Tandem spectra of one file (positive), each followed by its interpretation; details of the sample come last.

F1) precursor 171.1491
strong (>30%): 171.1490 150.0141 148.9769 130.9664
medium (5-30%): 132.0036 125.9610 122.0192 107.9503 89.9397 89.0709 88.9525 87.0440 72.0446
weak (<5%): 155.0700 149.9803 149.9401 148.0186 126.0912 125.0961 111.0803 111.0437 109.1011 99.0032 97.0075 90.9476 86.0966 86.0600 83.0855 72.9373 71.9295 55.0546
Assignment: Fragment formulas: 89.0709 C3H9N2O+, 83.0855 C6H11+, 72.0446 C3H6NO+. Ion formula probably C9H19N2O+. Some main peaks are unassigned, so the spectrum may be mixed. tR 2.7 min.

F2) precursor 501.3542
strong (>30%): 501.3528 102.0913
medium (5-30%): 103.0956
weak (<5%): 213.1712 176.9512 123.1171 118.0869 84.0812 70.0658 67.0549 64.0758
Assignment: Ranked ion formulas (unconfirmed): C26H49N2O7+ 0.12. tR 2.6 min.

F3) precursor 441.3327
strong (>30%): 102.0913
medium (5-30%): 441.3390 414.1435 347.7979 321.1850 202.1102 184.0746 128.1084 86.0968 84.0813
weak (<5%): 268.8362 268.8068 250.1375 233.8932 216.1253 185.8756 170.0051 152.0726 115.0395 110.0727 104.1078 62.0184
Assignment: C24H45N2O5+; most likely C24H44N2O5 as [M+H]+. No structure assigned. A better scan would help confirm this. tR 2.7 min.
Candidates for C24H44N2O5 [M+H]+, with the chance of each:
- CC1(C)CC(OC(=O)CCC(=O)OC2CC(C)(C)N(CCO)C(C)(C)C2)CC(C)(C)N1 (in silico) 13%
- not listed 87%

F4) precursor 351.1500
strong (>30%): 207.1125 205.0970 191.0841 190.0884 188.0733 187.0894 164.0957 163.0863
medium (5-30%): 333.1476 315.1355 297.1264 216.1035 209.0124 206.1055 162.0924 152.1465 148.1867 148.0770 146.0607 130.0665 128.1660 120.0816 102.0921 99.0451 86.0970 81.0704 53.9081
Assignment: Low-mass fragments fit 120.0816 C8H10N+, 102.0921 C5H12NO+, 86.0970 C5H12N+, 81.0704 C6H9+. Commonly read as 120.0816 (phenylalanine immonium), though other structures fit. tR 2.5 min.

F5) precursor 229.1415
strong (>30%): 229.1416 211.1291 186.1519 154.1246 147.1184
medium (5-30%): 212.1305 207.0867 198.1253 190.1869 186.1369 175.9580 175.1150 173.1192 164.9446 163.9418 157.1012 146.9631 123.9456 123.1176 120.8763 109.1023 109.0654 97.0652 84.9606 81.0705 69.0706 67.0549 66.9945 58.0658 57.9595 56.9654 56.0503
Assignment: Mass differences fit HNCO to 186.1369. Low-mass fragments fit 58.0658 C3H8N+, 56.0503 C3H6N+. tR 2.7 min.

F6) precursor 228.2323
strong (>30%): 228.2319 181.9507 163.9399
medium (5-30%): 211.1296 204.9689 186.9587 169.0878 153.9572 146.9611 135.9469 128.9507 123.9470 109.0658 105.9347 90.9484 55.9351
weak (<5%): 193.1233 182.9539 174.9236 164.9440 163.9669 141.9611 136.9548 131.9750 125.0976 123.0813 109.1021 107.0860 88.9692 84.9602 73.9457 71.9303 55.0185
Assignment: Ion formula probably C14H30NO+. A better scan would help confirm this. Some main peaks are unassigned, so the spectrum may be mixed. tR 2.6 min.

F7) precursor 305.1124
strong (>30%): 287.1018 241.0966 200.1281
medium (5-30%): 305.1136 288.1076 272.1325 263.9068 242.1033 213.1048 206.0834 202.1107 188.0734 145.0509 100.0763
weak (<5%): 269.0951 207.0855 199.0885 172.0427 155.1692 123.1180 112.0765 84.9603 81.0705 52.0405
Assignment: Mass differences fit H2O to 287.1018, CH2O2 + H2O to 241.0966. C15H17N2O5+; most likely C15H16N2O5 as [M+H]+. No structure assigned. A better scan would help confirm this. tR 2.5 min.

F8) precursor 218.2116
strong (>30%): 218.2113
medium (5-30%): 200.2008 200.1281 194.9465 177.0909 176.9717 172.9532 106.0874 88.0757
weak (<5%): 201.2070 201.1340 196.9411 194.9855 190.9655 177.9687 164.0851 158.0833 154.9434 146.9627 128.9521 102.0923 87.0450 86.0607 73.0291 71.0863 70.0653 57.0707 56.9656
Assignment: Mass differences fit H2O to 200.2008. Ion formula probably C12H28NO2+. A better scan would help confirm this. tR 2.6 min.

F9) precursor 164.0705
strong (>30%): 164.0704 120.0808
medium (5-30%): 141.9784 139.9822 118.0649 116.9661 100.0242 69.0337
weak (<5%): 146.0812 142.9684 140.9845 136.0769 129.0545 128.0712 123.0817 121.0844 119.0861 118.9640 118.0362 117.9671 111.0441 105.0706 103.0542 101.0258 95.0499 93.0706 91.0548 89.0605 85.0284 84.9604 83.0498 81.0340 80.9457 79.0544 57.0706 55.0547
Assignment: Mass differences fit CO2 to 120.0808, CH2O2 to 118.0649. Peaks explained: 120.0808 C8H10N+, 118.0649 C8H8N+, 111.0441 C6H7O2+, 103.0542 C8H7+, 79.0544 C6H7+, 69.0337 C4H5O+. Ion formula probably C9H10NO2+. tR 2.5 min.

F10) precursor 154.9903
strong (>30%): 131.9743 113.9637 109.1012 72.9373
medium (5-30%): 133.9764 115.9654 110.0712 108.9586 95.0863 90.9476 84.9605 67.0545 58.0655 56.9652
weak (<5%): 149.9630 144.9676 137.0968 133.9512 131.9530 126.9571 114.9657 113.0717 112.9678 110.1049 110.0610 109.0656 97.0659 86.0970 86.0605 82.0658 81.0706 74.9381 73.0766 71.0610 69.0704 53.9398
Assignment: Likely inorganic or metal-containing ion. tR 2.6 min.

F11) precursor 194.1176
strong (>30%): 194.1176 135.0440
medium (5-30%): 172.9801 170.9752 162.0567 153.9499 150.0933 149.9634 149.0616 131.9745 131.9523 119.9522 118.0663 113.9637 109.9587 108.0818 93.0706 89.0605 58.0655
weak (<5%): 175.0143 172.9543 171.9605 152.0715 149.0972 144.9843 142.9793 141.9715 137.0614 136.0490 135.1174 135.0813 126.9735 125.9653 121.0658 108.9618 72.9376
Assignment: Mass differences fit C3H9N to 135.0440. Assigned ions: 135.0440 C8H7O2+, 93.0706 C7H9+, 58.0655 C3H8N+. The ion is C11H16NO2+. tR 2.6 min.

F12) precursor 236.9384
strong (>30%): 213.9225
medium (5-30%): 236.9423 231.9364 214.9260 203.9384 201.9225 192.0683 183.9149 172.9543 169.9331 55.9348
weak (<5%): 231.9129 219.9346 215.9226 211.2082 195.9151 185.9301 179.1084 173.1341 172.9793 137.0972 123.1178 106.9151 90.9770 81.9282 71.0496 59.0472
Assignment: Likely inorganic or metal-containing ion. tR 2.5 min.

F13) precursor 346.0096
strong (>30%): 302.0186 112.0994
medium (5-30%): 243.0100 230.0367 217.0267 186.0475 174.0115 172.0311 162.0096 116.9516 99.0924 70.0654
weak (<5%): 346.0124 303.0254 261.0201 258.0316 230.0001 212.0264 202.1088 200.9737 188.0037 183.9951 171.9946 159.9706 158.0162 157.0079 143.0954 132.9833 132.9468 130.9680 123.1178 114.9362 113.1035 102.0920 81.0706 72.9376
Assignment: Probably not a sample metabolite as such: iron adduct ion, FeC10H14N2O8+. A better scan would help confirm this. tR 2.6 min.

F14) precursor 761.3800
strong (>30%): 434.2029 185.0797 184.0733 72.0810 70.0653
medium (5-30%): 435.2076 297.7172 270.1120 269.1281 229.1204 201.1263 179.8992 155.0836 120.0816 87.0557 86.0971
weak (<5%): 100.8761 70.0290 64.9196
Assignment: Low-mass fragments fit 120.0816 C8H10N+, 87.0557 C3H7N2O+, 86.0971 C5H12N+, 72.0810 C4H10N+, 70.0653 C4H8N+. Commonly read as 70.0653 (proline immonium), though other structures fit. tR 2.6 min.

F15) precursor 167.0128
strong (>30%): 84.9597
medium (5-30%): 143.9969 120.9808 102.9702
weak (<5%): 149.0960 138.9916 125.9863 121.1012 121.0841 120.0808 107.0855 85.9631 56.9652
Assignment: Likely inorganic or metal-containing ion. tR 2.7 min.

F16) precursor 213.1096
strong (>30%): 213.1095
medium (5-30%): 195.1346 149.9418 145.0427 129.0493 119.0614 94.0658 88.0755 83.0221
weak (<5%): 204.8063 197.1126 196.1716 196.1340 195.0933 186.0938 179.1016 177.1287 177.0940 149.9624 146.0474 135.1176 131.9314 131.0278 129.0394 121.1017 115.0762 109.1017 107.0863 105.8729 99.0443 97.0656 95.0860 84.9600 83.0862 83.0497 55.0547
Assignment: Low-mass fragments fit 115.0762 C6H11O2+, 88.0755 C4H10NO+, 83.0862 C6H11+, 55.0547 C4H7+. tR 2.7 min.

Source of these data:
Organism or sample type: Homo sapiens
Acquired on: Q Exactive
Preparation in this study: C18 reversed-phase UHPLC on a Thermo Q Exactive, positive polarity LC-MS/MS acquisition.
Method: C18 RP-UHPLC, positive mode, Q Exactive
Material: blood plasma
Project: ONR HumanStudy
Accession: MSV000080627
